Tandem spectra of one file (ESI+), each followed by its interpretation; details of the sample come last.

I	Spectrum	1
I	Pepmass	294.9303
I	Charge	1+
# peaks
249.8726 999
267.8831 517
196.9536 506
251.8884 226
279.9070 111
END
Reads as inorganic or metal-containing ion. Confidence 0.80. Observed at 1159 s.

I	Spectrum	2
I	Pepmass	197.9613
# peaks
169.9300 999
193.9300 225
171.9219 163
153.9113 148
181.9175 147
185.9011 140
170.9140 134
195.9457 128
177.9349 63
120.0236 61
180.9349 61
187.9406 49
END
Reads as inorganic or metal-containing ion. Confidence 0.80. Observed at 1159 s.

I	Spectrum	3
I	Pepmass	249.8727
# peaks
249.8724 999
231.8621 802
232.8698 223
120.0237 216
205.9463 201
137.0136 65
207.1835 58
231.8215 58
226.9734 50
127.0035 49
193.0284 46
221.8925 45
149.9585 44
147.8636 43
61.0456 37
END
Reads as inorganic or metal-containing ion. Confidence 0.80. Observed at 1153 s.

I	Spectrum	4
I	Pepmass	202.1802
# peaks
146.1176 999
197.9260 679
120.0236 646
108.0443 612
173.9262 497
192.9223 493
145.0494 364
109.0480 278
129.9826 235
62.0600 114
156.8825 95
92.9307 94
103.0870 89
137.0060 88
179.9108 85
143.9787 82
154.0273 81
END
Composition C11H24NO2+; not identified further. Observed at 1113 s.

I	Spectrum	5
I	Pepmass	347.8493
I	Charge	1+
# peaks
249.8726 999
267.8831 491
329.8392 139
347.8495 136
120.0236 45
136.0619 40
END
Reads as inorganic or metal-containing ion. Confidence 0.80. Observed at 1090 s.

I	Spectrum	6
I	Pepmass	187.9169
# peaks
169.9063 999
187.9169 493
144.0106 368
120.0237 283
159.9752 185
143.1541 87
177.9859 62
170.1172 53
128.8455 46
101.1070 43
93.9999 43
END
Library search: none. No formula scored well. Precursor loses H2O to 169.9063. Observed at 1074 s.

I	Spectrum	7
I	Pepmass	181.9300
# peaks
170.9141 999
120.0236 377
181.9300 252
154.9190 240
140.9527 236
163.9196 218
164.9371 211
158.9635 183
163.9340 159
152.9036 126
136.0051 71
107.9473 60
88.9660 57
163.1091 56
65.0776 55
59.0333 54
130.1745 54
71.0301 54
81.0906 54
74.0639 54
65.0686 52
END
Reads as inorganic or metal-containing ion. Confidence 0.80. Observed at 1163 s.

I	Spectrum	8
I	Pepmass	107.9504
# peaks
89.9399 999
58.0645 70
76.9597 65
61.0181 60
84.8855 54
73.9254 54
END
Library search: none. No formula scored well. Precursor loses H2O to 89.9399. Observed at 1066 s.

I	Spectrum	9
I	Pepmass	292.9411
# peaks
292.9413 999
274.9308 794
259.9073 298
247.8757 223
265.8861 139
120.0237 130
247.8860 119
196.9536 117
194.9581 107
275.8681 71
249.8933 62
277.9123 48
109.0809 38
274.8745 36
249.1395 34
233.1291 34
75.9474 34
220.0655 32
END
Reads as inorganic or metal-containing ion. Confidence 0.80. Observed at 1103 s.

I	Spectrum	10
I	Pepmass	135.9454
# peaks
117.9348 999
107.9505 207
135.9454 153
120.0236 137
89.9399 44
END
Reads as inorganic or metal-containing ion. Confidence 0.80. Observed at 1138 s.

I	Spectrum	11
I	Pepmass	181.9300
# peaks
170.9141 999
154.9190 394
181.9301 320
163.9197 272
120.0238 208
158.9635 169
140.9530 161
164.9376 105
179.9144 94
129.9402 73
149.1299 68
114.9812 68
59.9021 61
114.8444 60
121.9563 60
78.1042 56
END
Reads as inorganic or metal-containing ion. Confidence 0.80. Observed at 1101 s.

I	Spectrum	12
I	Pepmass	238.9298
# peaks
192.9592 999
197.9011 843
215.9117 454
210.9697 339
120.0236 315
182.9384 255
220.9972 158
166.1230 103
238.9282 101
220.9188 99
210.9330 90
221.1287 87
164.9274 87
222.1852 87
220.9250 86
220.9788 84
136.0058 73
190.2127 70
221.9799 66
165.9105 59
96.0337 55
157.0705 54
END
Reads as inorganic or metal-containing ion. Confidence 0.80. Observed at 1115 s.

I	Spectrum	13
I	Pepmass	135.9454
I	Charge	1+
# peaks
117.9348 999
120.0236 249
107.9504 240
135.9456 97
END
Reads as inorganic or metal-containing ion. Confidence 0.80. Observed at 1068 s.

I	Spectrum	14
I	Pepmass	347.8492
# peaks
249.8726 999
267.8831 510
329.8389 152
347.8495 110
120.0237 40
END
Reads as inorganic or metal-containing ion. Confidence 0.80. Observed at 1173 s.

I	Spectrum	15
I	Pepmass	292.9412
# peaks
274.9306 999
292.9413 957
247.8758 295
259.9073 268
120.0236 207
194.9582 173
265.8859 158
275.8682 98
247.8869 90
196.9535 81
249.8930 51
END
Reads as inorganic or metal-containing ion. Confidence 0.80. Observed at 1165 s.

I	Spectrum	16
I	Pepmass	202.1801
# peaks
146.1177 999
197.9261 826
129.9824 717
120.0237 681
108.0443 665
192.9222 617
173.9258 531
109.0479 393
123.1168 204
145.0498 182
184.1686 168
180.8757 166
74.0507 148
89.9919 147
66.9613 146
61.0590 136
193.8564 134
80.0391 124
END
Composition C11H24NO2+; not identified further. Observed at 1172 s.

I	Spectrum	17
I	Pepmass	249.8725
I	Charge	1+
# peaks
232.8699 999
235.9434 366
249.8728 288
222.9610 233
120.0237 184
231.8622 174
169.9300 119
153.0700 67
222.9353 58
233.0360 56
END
Reads as inorganic or metal-containing ion. Confidence 0.80. Observed at 1093 s.

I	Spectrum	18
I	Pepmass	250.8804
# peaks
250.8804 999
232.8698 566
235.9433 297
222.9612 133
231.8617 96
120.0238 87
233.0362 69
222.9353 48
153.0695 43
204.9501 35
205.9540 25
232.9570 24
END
Reads as inorganic or metal-containing ion. Confidence 0.80. Observed at 1153 s.

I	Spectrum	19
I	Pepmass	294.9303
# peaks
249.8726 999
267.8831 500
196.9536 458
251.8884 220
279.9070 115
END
Reads as inorganic or metal-containing ion. Confidence 0.80. Observed at 1099 s.

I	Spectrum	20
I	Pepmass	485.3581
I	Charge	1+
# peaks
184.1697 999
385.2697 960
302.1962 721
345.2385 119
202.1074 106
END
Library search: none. Candidate ion formulas, none certain: C26H49N2O6+ (score 0.42, explains 93%). Observed at 1112 s.

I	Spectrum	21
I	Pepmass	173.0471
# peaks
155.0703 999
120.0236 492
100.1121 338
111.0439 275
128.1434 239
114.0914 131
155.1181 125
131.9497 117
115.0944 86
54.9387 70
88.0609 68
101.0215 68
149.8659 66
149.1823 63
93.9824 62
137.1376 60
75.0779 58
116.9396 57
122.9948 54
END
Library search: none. No formula scored well. Observed at 1135 s.

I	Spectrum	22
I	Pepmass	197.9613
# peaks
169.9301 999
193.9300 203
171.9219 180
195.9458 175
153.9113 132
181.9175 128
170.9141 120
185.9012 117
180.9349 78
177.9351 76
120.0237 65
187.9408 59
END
Reads as inorganic or metal-containing ion. Confidence 0.80. Observed at 1100 s.

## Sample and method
Source given for the study: environmental samples
Instrument: LTQ Orbitrap Velos Pro
Preparation in this study: Filtered stream water, nano-HPLC on in-house C18 column (ACN/water/formic acid gradient), LTQ Orbitrap Velos Pro, positive ESI, data-dependent top 5 CID MS2.
Microcosm type: biotic
Material: stream water
Time: day 14
Health: hydraulic fracturing unimpacted
Treatment: DBNPA biocide
Setting: East Elk stream
Dataset: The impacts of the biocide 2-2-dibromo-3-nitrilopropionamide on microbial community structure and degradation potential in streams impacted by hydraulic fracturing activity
